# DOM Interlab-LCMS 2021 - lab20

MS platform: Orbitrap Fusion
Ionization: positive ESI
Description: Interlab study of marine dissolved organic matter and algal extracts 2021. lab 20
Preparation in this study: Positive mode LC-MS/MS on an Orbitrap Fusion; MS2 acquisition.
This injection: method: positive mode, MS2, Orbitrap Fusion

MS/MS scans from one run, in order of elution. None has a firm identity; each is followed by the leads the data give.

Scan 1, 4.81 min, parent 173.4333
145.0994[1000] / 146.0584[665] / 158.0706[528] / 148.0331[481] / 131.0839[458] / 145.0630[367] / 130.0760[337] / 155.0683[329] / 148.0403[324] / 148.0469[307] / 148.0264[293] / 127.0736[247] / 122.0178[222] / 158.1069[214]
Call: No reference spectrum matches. No confident formula.

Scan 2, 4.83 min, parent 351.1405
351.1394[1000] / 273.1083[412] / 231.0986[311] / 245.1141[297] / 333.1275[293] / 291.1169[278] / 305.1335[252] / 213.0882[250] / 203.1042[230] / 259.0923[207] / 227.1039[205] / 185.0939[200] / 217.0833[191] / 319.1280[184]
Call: C18H23O7+; most likely C18H22O7 as [M+H]+. No structure assigned. Estimated probability 0.89.
Peak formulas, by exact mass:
185.0939 = C13H13O+
203.1042 = C13H15O2+
213.0882 = C14H13O2+
217.0833 = C13H13O3+
227.1039 = C15H15O2+
231.0986 = C14H15O3+
245.1141 = C15H17O3+
273.1083 = C16H17O4+ (loss of C2H6O3)
351.1394 = precursor

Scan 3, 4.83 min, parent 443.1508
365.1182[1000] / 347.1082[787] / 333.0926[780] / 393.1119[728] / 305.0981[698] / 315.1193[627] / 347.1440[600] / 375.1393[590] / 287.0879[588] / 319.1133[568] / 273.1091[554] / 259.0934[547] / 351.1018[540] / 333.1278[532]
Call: Tentative composition C20H27O11+. Estimated probability 0.87.
Peak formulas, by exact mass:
259.0934 = C15H15O4+
273.1091 = C16H17O4+
305.0981 = C16H17O6+
315.1193 = C18H19O5+
319.1133 = C17H19O6+
333.0926 = C17H17O7+
347.1082 = C18H19O7+ (loss of C2H8O4)
347.1440 = C19H23O6+ (loss of CH4O5)
365.1182 = C18H21O8+ (loss of C2H6O3)

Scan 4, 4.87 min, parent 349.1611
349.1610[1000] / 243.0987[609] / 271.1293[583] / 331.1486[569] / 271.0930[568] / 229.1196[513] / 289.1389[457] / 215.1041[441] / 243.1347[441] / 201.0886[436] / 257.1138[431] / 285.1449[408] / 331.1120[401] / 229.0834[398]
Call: C19H25O6+; most likely C19H24O6 as [M+H]+. No structure assigned. Estimated probability 0.71.
Peak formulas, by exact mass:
201.0886 = C13H13O2+
215.1041 = C14H15O2+
229.0834 = C14H13O3+
229.1196 = C15H17O2+
243.0987 = C15H15O3+
243.1347 = C16H19O2+
257.1138 = C16H17O3+ (loss of C3H8O3)
271.0930 = C16H15O4+ (loss of C3H10O2)
271.1293 = C17H19O3+ (loss of C2H6O3)
285.1449 = C18H21O3+ (loss of CH2O2 + H2O)
349.1610 = precursor

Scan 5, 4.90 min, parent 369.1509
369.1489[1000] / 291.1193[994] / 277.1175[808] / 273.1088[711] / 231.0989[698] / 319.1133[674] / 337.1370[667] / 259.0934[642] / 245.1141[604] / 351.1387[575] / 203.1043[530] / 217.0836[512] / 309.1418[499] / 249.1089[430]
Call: C18H25O8+; most likely C18H24O8 as [M+H]+. No structure assigned. Estimated probability 0.90.
Peak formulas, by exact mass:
203.1043 = C13H15O2+
217.0836 = C13H13O3+
231.0989 = C14H15O3+
245.1141 = C15H17O3+
249.1089 = C14H17O4+
259.0934 = C15H15O4+
273.1088 = C16H17O4+ (loss of C2H8O4)
291.1193 = C16H19O5+ (loss of C2H6O3)
319.1133 = C17H19O6+ (loss of CH6O2)
351.1387 = C18H23O7+ (loss of H2O)
369.1489 = precursor

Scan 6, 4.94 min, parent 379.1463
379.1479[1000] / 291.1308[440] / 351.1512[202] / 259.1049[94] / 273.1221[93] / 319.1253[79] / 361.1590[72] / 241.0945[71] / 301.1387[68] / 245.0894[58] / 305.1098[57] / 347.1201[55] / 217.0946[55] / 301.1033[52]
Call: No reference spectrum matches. Formula candidates: C18H23N2O7+ (score 0.37, explains 73%). Neutral losses: CO to 351.1512, CH4O to 347.1201, C2H4O2 to 319.1253, C6H10O5 to 217.0946.

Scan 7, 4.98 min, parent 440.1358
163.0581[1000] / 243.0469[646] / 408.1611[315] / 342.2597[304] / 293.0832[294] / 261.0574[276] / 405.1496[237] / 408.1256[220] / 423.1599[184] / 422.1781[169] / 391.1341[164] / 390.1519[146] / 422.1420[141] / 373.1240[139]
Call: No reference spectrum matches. No confident formula. Fragments with one fitting formula: 163.0581 C6H11O5+. Commonly read as 163.0581 (hexose oxonium), though other structures fit.

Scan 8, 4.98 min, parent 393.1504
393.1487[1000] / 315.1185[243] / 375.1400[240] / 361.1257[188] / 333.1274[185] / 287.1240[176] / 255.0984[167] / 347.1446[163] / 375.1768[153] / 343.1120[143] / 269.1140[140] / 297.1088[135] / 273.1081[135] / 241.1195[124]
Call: C20H25O8+; most likely C20H24O8 as [M+H]+. No structure assigned. Estimated probability 0.85.
Peak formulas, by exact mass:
241.1195 = C16H17O2+
255.0984 = C16H15O3+
269.1140 = C17H17O3+
273.1081 = C16H17O4+
287.1240 = C17H19O4+
297.1088 = C18H17O4+ (loss of C2H8O4)
315.1185 = C18H19O5+ (loss of C2H6O3)
347.1446 = C19H23O6+ (loss of CH2O2)
375.1400 = C20H23O7+ (loss of H2O)
393.1487 = precursor

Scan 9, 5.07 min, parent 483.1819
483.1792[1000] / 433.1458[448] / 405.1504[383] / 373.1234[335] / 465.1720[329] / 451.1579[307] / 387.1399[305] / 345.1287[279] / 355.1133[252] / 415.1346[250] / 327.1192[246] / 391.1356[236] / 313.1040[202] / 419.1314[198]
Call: C23H31O11+; most likely C23H30O11 as [M+H]+. No structure assigned. Estimated probability 0.83.
Peak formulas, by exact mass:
345.1287 = C19H21O6+
355.1133 = C20H19O6+
373.1234 = C20H21O7+
387.1399 = C21H23O7+ (loss of C2H8O4)
405.1504 = C21H25O8+ (loss of C2H6O3)
415.1346 = C22H23O8+ (loss of CH8O3)
483.1792 = precursor

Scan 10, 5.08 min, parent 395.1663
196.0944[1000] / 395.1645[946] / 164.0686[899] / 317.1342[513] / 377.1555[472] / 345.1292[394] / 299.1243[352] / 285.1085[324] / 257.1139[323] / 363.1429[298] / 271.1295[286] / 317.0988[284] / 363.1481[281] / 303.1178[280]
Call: C20H27O8+; most likely C20H26O8 as [M+H]+. No structure assigned. Estimated probability 0.93.
Peak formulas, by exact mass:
257.1139 = C16H17O3+
271.1295 = C17H19O3+
285.1085 = C17H17O4+
299.1243 = C18H19O4+ (loss of C2H8O4)
317.0988 = C17H17O6+ (loss of C3H10O2)
317.1342 = C18H21O5+ (loss of C2H6O3)
345.1292 = C19H21O6+ (loss of CH6O2)
377.1555 = C20H25O7+ (loss of H2O)
395.1645 = precursor

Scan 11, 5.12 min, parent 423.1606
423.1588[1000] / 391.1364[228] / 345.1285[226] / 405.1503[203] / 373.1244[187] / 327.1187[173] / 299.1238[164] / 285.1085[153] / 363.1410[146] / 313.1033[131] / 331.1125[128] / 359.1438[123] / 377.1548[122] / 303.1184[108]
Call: C21H27O9+; most likely C21H26O9 as [M+H]+. No structure assigned. Estimated probability 0.88.
Peak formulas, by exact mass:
285.1085 = C17H17O4+
299.1238 = C18H19O4+
303.1184 = C17H19O5+
313.1033 = C18H17O5+
327.1187 = C19H19O5+ (loss of C2H8O4)
345.1285 = C19H21O6+ (loss of C2H6O3)
359.1438 = C20H23O6+ (loss of CH2O2 + H2O)
373.1244 = C20H21O7+ (loss of CH6O2)
377.1548 = C20H25O7+ (loss of CH2O2)
405.1503 = C21H25O8+ (loss of H2O)
423.1588 = precursor

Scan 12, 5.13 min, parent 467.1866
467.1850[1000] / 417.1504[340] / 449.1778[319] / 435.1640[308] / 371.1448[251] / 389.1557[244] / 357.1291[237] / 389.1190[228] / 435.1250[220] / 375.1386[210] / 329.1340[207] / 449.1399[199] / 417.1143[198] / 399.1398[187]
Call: C23H31O10+; most likely C23H30O10 as [M+H]+. No structure assigned. Estimated probability 0.84.
Peak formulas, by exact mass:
329.1340 = C19H21O5+
357.1291 = C20H21O6+
371.1448 = C21H23O6+ (loss of C2H8O4)
375.1386 = C20H23O7+ (loss of C3H8O3)
389.1190 = C20H21O8+ (loss of C3H10O2)
389.1557 = C21H25O7+ (loss of C2H6O3)
399.1398 = C22H23O7+ (loss of CH8O3)
417.1504 = C22H25O8+ (loss of CH6O2)
467.1850 = precursor

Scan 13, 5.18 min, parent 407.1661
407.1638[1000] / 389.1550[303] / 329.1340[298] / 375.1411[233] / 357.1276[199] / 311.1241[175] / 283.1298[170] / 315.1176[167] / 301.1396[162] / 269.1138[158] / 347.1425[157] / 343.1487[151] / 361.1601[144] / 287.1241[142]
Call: C21H27O8+; most likely C21H26O8 as [M+H]+. No structure assigned. Estimated probability 0.86.
Peak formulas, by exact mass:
269.1138 = C17H17O3+
283.1298 = C18H19O3+
287.1241 = C17H19O4+
301.1396 = C18H21O4+
311.1241 = C19H19O4+ (loss of C2H8O4)
329.1340 = C19H21O5+ (loss of C2H6O3)
361.1601 = C20H25O6+ (loss of CH2O2)
389.1550 = C21H25O7+ (loss of H2O)
407.1638 = precursor

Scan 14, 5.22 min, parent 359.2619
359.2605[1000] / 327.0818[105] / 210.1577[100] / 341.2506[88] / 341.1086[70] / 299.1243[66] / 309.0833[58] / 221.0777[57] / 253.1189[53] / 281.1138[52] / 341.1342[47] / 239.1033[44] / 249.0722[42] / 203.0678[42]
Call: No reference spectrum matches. No confident formula. Neutral losses: H2O to 341.2506.

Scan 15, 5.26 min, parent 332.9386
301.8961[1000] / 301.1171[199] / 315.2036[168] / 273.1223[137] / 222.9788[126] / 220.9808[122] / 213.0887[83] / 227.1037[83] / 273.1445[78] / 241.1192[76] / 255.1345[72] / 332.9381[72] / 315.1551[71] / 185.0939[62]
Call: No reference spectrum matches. No confident formula. Neutral losses: CH5N to 301.8961.
